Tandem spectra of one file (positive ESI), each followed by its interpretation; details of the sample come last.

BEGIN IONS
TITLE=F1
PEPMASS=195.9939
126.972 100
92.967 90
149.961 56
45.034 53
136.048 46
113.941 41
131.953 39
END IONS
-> Likely inorganic or metal-containing ion. RT = 1.8 min CE 30.

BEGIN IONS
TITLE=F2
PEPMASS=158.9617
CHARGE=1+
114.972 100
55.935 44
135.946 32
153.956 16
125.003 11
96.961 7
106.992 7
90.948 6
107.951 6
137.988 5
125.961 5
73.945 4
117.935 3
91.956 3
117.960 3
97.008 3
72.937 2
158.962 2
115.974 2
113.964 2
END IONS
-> Likely inorganic or metal-containing ion. RT = 1.8 min CE 30.

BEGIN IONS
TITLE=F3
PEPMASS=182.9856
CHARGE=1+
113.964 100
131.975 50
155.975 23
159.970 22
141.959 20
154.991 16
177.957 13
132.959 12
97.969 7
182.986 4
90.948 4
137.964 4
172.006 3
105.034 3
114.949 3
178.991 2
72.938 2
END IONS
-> Likely inorganic or metal-containing ion. RT = 1.9 min CE 30.

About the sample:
Acquired on: Thermo Orbitrap Exploris 120
Study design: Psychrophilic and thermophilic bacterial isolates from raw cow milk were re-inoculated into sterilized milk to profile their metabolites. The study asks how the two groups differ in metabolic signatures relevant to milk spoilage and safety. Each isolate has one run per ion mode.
Material: sterilized milk culture
Method: positive ion mode
Treatment: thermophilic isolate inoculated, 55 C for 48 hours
Group: thermophile
Strain: isolate GR1
Title: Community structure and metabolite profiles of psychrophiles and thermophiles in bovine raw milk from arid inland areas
